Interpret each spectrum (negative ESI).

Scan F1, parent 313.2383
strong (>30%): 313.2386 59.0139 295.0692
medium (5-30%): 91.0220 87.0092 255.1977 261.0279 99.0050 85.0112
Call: Not annotated. The spectrum may be mixed. RT = 1.1 min Collision energy 30.

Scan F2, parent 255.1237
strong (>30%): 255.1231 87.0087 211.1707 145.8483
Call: The ion is C13H19O5-. This scan alone may not settle the call. The spectrum may be mixed. RT = 1.1 min Collision energy 30.

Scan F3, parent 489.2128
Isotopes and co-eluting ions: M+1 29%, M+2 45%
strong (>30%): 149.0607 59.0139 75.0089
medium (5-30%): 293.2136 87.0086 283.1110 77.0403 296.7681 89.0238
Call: Tentative composition C26H33O9-. This scan alone may not settle the call. Confidence 0.83. RT = 1.1 min Collision energy 30.
Peak formulas, by exact mass: 59.0139 = C2H3O2-; 75.0089 = C2H3O3-; 77.0403 = C6H5-; 87.0086 = C3H3O3-; 89.0238 = C3H5O3-; 149.0607 = C9H9O2-

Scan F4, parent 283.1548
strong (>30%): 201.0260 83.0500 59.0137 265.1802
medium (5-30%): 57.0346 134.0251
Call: Tentative composition C15H23O5-. This scan alone may not settle the call. The spectrum may be mixed. RT = 1.1 min Collision energy 30.

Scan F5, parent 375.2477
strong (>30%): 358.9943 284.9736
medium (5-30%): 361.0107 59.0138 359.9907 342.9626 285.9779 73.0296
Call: No annotation. The spectrum may be mixed. RT = 1.1 min Collision energy 30.

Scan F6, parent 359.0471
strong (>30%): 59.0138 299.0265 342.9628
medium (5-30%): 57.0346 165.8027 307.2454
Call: Losses from the precursor: C2H4O2 to 299.0265. The spectrum may be mixed. RT = 1.1 min Collision energy 30.

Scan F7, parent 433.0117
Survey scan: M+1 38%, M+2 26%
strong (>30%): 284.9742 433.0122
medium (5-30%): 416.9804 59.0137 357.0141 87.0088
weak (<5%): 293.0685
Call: Unassigned. RT = 1.1 min Collision energy 30.

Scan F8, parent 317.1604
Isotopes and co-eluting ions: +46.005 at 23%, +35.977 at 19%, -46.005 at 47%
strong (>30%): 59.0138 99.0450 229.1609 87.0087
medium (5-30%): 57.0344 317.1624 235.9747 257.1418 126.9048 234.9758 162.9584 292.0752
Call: The ion is C15H25O7-. This scan alone may not settle the call. Confidence 0.92. RT = 1.1 min Collision energy 30.
Peak formulas, by exact mass: 57.0344 = C3H5O-; 59.0138 = C2H3O2-; 87.0087 = C3H3O3-; 99.0450 = C5H7O2-; 317.1624 = C15H25O7- (precursor)

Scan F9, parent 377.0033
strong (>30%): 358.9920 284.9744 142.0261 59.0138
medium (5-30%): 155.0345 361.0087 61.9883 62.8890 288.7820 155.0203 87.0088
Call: Losses from the precursor: H2O to 358.9920. The spectrum may be mixed. RT = 1.1 min Collision energy 30.

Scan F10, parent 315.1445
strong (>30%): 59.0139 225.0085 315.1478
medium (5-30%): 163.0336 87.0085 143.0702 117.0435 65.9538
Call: Tentative composition C15H23O7-. This scan alone may not settle the call. The spectrum may be mixed. RT = 1.1 min Collision energy 30.

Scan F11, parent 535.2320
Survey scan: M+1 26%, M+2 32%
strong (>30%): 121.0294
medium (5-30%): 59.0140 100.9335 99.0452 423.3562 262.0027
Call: Formula candidates: C31H35O8- (68% of fragment height); C26H36ClN4O6- (78% of fragment height). RT = 1.1 min Collision energy 30.

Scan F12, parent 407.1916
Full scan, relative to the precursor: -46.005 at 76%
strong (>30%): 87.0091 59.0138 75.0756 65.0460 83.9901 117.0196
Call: Tentative composition C18H31O10-. Confidence 0.59. RT = 1.1 min Collision energy 30.
Peak formulas, by exact mass: 59.0138 = C2H3O2-; 87.0091 = C3H3O3-; 117.0196 = C4H5O4-

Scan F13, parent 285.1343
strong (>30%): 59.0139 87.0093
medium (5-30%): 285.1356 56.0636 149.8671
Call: Tentative composition C14H21O6-. This scan alone may not settle the call. Confidence 0.83. The spectrum may be mixed. RT = 1.1 min Collision energy 30.
Peak formulas, by exact mass: 59.0139 = C2H3O2-; 87.0093 = C3H3O3-; 285.1356 = C14H21O6- (precursor)

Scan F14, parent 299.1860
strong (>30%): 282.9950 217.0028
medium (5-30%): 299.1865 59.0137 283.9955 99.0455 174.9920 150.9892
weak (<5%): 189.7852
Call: Tentative composition C16H27O5-. This ion alone may not settle the call. The spectrum may be mixed. RT = 1.1 min Collision energy 30.

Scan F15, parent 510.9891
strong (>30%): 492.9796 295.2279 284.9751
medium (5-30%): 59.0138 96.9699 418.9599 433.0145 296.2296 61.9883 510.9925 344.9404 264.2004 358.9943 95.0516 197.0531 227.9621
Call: Likely inorganic or metal-containing ion. This scan alone may not settle the call. Confidence 0.78. The spectrum may be mixed. RT = 1.1 min Collision energy 30.

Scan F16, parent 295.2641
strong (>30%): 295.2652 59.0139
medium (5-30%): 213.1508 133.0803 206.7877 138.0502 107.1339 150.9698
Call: Tentative composition C19H35O2-. This scan alone may not settle the call. The spectrum may be mixed. RT = 1.1 min Collision energy 30.

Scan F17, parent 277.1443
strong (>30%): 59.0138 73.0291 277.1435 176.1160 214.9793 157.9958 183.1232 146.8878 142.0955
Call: The ion is C16H21O4-. The spectrum may be mixed. RT = 1.1 min Collision energy 30.

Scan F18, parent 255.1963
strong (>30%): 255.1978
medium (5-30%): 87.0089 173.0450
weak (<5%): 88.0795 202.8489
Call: The ion is C15H27O3-. The spectrum may be mixed. RT = 1.1 min Collision energy 30.

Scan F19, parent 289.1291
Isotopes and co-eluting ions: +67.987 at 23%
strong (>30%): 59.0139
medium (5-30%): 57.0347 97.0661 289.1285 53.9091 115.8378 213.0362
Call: Tentative composition C13H21O7-. Confidence 0.77. RT = 1.1 min Collision energy 30.
Peak formulas, by exact mass: 57.0347 = C3H5O-; 59.0139 = C2H3O2-; 97.0661 = C6H9O-; 289.1285 = C13H21O7- (precursor)

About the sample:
Source: Caenorhabditis elegans
Instrument: Thermo Orbitrap ID-X Tribrid
Method: negative mode lipidomics, C18
Time: day 1 adult
Genotype: wild type
Medium: NGM plates with OP50, 51 mM NaCl
Material: whole worms (day 1 adults)
Sample: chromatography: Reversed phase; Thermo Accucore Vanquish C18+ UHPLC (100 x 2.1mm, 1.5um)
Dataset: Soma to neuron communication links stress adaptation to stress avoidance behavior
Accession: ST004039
